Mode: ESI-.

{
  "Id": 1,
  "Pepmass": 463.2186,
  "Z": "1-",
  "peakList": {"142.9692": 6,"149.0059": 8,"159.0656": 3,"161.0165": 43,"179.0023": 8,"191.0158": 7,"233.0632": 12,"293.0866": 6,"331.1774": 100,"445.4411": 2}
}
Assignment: Ion formula probably C21H35O11-. Estimated probability 0.55. It comes off at 40.4 min. CE 35.
Annotated peaks: 293.0866 = C11H17O9-; 331.1774 = C16H27O7-

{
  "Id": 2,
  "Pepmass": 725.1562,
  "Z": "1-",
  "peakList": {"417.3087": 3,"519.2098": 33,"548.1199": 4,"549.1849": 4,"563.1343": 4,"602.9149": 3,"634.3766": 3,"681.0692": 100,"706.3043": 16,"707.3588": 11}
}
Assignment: Ion formula probably C31H33O20-. This scan alone may not settle the call. Much of the strong signal is not assigned to this ion. It comes off at 39.9 min. CE 35.

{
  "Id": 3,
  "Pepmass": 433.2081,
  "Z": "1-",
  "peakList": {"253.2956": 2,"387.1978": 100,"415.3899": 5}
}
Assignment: Ion formula probably C20H33O10-. It comes off at 40.3 min. CE 35.

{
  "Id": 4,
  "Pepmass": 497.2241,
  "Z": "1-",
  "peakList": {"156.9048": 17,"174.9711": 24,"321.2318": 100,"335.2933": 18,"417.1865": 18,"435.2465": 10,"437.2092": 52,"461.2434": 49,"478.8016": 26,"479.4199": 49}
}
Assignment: Ion formula probably C21H37O13-. This scan alone may not settle the call. Much of the strong signal is not assigned to this ion. It comes off at 40.7 min. CE 35.

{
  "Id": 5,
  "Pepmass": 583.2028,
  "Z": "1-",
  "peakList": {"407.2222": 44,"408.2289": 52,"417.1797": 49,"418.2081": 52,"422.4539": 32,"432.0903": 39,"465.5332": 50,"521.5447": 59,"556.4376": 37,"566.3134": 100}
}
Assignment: Ion formula probably C27H35O14-. This scan alone may not settle the call. Much of the strong signal is not assigned to this ion. It comes off at 40.8 min. CE 35.

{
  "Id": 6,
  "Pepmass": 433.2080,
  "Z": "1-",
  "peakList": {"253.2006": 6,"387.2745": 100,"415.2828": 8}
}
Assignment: The ion is C20H33O10-. This scan alone may not settle the call. Much of the strong signal is not assigned to this ion. It comes off at 41.0 min. CE 35.

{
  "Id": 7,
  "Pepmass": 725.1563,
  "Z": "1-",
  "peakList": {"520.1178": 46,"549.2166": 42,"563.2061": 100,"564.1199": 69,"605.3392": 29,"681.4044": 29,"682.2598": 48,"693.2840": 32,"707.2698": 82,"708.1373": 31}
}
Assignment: Ion formula probably C31H33O20-. This scan alone may not settle the call. Much of the strong signal is not assigned to this ion. It comes off at 40.0 min. CE 35.

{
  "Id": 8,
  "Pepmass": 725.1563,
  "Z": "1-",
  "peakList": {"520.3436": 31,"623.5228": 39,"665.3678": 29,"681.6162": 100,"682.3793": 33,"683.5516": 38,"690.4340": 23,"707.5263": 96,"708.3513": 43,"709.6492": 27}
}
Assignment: Ion formula probably C31H33O20-. Much of the strong signal is not assigned to this ion. It comes off at 40.3 min. CE 35.

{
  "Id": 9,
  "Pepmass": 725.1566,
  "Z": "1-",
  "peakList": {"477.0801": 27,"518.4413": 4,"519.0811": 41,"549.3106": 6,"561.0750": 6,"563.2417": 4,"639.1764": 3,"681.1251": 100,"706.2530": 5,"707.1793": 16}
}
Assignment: Ion formula probably C31H33O20-. This scan alone may not settle the call. It comes off at 40.4 min. CE 35.

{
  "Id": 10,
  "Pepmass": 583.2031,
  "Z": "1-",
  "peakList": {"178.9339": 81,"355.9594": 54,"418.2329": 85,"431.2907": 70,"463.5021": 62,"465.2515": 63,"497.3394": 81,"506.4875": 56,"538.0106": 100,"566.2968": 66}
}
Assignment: Ion formula probably C27H35O14-. Much of the strong signal is not assigned to this ion. It comes off at 40.9 min. CE 35.

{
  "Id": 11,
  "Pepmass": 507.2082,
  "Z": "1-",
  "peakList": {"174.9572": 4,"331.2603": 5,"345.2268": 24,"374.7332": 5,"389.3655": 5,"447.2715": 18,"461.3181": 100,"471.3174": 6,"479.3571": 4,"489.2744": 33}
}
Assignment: Ion formula probably C22H35O13-. Much of the strong signal is not assigned to this ion. It comes off at 40.3 min. CE 35.

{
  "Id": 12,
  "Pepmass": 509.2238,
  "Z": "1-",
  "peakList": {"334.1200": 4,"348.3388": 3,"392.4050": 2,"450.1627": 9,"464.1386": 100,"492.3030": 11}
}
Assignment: Ion formula probably C22H37O13-. This scan alone may not settle the call. Much of the strong signal is not assigned to this ion. It comes off at 40.5 min. CE 35.

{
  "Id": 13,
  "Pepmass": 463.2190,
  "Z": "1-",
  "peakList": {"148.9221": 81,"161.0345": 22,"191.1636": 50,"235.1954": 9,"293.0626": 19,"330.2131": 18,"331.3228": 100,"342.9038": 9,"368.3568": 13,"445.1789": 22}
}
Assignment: Ion formula probably C21H35O11-. This scan alone may not settle the call. Much of the strong signal is not assigned to this ion. It comes off at 41.0 min. CE 35.

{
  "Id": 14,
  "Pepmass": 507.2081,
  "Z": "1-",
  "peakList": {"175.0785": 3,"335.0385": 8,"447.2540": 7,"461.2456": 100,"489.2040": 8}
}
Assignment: Ion formula probably C22H35O13-. Another ion of the same compound would help confirm this. Much of the strong signal is not assigned to this ion. It comes off at 39.7 min. CE 35.

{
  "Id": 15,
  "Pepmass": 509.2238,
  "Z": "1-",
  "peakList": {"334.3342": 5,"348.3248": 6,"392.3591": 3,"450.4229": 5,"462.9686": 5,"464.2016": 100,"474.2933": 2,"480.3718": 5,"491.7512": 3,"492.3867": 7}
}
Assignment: Ion formula probably C22H37O13-. This scan alone may not settle the call. Much of the strong signal is not assigned to this ion. It comes off at 40.4 min. CE 35.

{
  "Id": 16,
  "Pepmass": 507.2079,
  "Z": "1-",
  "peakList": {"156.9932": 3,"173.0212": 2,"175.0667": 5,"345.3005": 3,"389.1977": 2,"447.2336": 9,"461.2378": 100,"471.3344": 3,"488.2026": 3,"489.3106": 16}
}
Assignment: Ion formula probably C22H35O13-. Another ion of the same compound would help confirm this. Much of the strong signal is not assigned to this ion. It comes off at 40.2 min. CE 35.

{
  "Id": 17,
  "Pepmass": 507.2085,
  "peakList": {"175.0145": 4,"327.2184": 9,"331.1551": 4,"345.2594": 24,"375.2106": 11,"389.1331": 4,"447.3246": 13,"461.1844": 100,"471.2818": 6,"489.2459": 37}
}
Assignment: Ion formula probably C22H35O13-. Another ion of the same compound would help confirm this. Much of the strong signal is not assigned to this ion. It comes off at 40.4 min. CE 35.

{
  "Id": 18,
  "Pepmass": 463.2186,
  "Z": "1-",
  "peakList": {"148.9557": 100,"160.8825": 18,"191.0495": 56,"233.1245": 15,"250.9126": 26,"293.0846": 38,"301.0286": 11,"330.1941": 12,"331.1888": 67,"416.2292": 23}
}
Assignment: Ion formula probably C21H35O11-. This scan alone may not settle the call. Much of the strong signal is not assigned to this ion. It comes off at 41.0 min. CE 35.

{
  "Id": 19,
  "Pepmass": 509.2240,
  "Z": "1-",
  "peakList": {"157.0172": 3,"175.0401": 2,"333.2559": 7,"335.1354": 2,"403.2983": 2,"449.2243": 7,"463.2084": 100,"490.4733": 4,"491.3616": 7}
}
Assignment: Ion formula probably C22H37O13-. This scan alone may not settle the call. Much of the strong signal is not assigned to this ion. It comes off at 40.8 min. CE 35.

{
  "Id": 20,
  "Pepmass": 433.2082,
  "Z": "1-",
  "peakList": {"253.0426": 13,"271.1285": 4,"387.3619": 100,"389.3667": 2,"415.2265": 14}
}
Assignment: The ion is C20H33O10-. This scan alone may not settle the call. Much of the strong signal is not assigned to this ion. It comes off at 41.0 min. CE 35.

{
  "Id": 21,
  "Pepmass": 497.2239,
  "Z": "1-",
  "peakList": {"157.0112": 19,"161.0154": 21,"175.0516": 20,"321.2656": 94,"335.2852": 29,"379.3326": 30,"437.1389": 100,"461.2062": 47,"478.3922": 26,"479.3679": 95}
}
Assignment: Ion formula probably C21H37O13-. This scan alone may not settle the call. Much of the strong signal is not assigned to this ion. It comes off at 40.6 min. CE 35.

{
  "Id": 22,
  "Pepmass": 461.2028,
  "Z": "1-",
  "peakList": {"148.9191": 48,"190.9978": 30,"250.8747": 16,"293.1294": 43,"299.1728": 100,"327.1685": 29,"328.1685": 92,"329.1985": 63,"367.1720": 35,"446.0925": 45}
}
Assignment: Ion formula probably C21H33O11-. It comes off at 39.9 min. CE 35.

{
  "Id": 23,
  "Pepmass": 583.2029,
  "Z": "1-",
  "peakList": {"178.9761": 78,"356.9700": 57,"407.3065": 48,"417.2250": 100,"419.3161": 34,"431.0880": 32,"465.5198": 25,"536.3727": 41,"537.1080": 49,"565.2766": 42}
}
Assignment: Ion formula probably C27H35O14-. This scan alone may not settle the call. Much of the strong signal is not assigned to this ion. It comes off at 40.7 min. CE 35.

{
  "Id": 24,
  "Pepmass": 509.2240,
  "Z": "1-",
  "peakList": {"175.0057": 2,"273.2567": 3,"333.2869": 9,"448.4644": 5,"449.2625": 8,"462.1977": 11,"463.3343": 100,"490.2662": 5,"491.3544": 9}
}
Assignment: Ion formula probably C22H37O13-. This scan alone may not settle the call. Much of the strong signal is not assigned to this ion. It comes off at 41.2 min. CE 35.

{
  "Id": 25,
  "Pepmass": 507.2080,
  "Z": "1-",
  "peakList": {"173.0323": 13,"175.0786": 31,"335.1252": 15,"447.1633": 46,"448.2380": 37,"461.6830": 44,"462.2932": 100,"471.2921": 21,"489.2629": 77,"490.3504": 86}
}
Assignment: Ion formula probably C22H35O13-. Another ion of the same compound would help confirm this. Much of the strong signal is not assigned to this ion. It comes off at 39.9 min. CE 35.

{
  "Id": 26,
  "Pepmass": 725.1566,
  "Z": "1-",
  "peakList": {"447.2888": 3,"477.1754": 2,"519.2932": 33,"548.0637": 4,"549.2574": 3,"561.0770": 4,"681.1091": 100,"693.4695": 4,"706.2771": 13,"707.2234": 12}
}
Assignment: Ion formula probably C31H33O20-. This scan alone may not settle the call. Much of the strong signal is not assigned to this ion. It comes off at 39.8 min. CE 35.

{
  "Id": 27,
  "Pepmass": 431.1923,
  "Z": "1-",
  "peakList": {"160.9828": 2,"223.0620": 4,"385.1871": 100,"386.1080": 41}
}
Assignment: Ion formula probably C20H31O10-. This scan alone may not settle the call. Estimated probability 0.88. It comes off at 39.7 min. CE 35.
Annotated peaks: 385.1871 = C19H29O8-

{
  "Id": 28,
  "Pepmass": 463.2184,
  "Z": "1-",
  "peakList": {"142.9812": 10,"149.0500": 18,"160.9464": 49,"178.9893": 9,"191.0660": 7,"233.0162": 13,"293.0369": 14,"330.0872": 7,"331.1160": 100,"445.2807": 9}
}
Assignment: Ion formula probably C21H35O11-. Another ion of the same compound would help confirm this. It comes off at 40.5 min. CE 35.

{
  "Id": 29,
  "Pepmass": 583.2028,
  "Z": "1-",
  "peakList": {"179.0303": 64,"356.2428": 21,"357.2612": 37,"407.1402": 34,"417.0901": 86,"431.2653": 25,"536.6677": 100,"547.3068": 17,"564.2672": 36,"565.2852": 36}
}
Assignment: Ion formula probably C27H35O14-. This scan alone may not settle the call. Much of the strong signal is not assigned to this ion. It comes off at 40.8 min. CE 35.

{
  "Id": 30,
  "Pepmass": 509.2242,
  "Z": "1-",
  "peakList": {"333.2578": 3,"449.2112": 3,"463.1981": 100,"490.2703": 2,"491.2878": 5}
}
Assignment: Ion formula probably C22H37O13-. Another ion of the same compound would help confirm this. Much of the strong signal is not assigned to this ion. It comes off at 40.8 min. CE 35.

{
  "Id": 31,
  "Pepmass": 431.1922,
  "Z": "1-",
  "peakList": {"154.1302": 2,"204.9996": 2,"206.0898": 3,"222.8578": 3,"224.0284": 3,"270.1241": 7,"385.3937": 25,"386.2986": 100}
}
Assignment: Ion formula probably C20H31O10-. This scan alone may not settle the call. Much of the strong signal is not assigned to this ion. It comes off at 39.8 min. CE 35.

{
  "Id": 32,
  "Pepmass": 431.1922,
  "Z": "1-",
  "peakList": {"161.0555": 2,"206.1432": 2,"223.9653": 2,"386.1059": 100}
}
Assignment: Ion formula probably C20H31O10-. This scan alone may not settle the call. Much of the strong signal is not assigned to this ion. It comes off at 39.7 min. CE 35.

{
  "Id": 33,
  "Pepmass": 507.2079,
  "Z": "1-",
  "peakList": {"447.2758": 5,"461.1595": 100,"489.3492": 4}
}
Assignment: Ion formula probably C22H35O13-. Another ion of the same compound would help confirm this. Much of the strong signal is not assigned to this ion. It comes off at 39.8 min. CE 35.

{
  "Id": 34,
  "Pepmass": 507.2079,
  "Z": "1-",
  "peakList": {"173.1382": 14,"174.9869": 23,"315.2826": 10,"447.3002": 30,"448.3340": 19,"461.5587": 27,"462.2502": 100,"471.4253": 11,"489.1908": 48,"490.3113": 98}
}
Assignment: Ion formula probably C22H35O13-. Another ion of the same compound would help confirm this. Much of the strong signal is not assigned to this ion. It comes off at 39.9 min. CE 35.

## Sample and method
Listed for the study as a whole: Petroselinum crispum, blank sample
MS platform: LTQ-FT (Thermo Fisher Scientific)
Sample metadata: organism: Petroselinum crispum; treatment: greenhouse grown; cultivar: Paramount; tissue: shoot
Project: LC-MS analysis of parsley
Accession: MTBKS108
